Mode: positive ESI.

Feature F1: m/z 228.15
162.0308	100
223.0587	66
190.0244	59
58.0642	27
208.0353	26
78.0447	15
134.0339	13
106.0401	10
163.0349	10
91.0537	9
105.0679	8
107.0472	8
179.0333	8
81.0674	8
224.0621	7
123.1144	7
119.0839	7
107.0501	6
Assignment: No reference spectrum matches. No confident formula. Low-mass fragments fit 106.0401 C5H4N3+. Eluted at 1012 s.

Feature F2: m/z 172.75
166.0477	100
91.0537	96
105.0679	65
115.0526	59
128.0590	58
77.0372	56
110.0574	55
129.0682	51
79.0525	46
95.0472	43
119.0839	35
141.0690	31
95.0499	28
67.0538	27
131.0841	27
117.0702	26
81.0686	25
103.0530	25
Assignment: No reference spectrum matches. No confident formula. Eluted at 1012 s.

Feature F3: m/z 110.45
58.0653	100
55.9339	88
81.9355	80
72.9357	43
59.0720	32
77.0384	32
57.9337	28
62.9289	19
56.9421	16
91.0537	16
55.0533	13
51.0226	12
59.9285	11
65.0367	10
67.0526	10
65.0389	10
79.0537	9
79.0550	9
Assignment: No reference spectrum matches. No confident formula. Eluted at 1013 s.

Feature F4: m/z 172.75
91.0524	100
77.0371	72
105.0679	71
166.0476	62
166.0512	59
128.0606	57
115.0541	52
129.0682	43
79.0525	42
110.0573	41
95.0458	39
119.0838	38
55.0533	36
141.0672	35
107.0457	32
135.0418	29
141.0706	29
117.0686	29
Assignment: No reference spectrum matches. No confident formula. Eluted at 1013 s.

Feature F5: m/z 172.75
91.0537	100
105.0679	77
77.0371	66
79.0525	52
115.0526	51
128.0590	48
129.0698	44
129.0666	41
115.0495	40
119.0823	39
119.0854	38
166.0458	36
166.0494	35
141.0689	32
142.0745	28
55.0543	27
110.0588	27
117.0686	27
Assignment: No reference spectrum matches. No confident formula. Eluted at 1014 s.

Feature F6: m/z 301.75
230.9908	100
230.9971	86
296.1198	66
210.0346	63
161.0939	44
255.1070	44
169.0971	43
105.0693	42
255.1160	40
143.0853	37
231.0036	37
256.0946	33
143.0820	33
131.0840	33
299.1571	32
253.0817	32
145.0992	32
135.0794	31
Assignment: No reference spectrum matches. No confident formula. Eluted at 1014 s.

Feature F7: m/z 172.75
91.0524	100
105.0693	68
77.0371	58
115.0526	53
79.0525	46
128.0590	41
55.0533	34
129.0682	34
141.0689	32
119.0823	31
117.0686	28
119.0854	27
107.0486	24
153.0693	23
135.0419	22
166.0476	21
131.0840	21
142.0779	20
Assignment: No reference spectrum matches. No confident formula. Eluted at 1015 s.

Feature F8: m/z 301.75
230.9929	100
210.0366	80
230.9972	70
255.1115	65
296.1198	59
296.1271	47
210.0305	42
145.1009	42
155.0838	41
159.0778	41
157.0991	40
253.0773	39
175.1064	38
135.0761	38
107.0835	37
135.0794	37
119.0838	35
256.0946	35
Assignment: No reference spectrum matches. No confident formula. Eluted at 1015 s.

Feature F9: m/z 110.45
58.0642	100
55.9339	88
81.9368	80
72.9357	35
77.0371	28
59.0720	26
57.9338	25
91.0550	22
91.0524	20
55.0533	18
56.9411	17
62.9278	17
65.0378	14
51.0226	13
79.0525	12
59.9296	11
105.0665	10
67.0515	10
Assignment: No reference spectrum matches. No confident formula. Eluted at 1015 s.

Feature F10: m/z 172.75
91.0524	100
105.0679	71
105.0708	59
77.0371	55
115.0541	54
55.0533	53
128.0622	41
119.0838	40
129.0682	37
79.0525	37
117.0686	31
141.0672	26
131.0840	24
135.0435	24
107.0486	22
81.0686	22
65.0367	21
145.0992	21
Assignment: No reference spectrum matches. No confident formula. Eluted at 1015 s.

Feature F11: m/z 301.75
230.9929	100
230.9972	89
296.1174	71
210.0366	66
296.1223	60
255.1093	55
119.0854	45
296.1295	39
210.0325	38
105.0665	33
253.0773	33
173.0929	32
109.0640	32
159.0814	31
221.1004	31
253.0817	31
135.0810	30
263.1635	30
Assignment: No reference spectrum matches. No confident formula. Eluted at 1015 s.

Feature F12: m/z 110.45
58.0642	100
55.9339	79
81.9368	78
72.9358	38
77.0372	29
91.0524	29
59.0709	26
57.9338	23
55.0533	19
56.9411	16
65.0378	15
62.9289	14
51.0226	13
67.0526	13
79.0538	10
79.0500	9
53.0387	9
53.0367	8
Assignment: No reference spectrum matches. No confident formula. Eluted at 1016 s.

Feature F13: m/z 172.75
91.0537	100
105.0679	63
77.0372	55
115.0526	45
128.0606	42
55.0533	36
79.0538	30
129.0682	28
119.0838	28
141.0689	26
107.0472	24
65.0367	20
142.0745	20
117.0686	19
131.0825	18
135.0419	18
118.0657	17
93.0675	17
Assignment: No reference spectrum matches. No confident formula. Eluted at 1016 s.

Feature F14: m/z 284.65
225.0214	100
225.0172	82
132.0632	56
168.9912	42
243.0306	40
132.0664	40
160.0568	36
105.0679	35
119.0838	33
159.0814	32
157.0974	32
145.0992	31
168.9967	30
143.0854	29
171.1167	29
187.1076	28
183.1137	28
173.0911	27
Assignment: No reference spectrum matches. No confident formula. Eluted at 1016 s.

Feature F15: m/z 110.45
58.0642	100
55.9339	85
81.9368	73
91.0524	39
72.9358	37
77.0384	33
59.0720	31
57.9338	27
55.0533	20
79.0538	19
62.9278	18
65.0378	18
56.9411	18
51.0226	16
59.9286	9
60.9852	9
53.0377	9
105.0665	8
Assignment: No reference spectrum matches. No confident formula. Eluted at 1017 s.

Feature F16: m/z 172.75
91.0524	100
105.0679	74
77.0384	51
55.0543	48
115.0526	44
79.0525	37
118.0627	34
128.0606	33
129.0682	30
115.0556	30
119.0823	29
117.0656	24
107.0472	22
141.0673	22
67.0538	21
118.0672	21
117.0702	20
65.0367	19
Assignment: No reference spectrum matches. No confident formula. Eluted at 1017 s.

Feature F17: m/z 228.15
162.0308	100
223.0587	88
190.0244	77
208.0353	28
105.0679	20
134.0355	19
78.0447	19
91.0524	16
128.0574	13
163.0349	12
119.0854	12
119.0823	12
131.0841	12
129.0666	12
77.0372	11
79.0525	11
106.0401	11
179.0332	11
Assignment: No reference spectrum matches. No confident formula. Low-mass fragments fit 119.0854 C9H11+, 106.0401 C5H4N3+. Eluted at 1017 s.

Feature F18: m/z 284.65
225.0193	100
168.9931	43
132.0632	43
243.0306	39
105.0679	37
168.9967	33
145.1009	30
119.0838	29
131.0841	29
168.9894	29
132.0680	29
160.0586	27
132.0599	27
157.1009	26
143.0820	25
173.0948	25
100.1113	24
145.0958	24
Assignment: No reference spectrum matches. No confident formula. Eluted at 1017 s.

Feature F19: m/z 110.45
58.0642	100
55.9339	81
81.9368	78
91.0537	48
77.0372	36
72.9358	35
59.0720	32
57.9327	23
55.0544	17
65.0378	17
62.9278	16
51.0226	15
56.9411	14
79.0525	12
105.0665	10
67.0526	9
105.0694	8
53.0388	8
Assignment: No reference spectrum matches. No confident formula. Eluted at 1017 s.

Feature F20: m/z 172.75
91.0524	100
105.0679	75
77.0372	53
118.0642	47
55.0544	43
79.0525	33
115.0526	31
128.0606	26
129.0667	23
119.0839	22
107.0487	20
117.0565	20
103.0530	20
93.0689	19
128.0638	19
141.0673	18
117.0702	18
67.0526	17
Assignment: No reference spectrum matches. No confident formula. Eluted at 1017 s.

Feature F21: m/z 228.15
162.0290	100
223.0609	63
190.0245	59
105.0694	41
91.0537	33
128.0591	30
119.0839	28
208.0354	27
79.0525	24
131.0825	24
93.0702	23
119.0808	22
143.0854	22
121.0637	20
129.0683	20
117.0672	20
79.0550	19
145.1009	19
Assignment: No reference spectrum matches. No confident formula. Low-mass fragments fit 93.0702 C7H9+. Eluted at 1017 s.

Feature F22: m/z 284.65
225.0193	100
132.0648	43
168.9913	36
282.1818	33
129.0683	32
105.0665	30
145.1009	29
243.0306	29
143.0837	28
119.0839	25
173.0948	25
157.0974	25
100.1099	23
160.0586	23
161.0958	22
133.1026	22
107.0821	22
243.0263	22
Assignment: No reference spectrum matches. No confident formula. Eluted at 1017 s.

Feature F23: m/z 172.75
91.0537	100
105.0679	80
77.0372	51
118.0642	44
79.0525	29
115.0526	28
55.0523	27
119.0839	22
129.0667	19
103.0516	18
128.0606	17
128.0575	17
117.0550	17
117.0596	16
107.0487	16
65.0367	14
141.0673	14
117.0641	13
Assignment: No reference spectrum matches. No confident formula. Eluted at 1018 s.

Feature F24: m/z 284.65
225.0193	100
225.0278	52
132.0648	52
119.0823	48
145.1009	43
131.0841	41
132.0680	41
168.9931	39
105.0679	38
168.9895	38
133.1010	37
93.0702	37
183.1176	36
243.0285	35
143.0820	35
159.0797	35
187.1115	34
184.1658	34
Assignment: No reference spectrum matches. No confident formula. Eluted at 1018 s.

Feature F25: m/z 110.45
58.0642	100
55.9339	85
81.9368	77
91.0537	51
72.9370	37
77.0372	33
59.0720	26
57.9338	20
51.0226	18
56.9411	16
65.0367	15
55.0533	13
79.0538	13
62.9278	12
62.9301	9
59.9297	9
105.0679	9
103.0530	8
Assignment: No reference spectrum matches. No confident formula. Eluted at 1019 s.

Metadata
Organism listed for the study: Water
Sample: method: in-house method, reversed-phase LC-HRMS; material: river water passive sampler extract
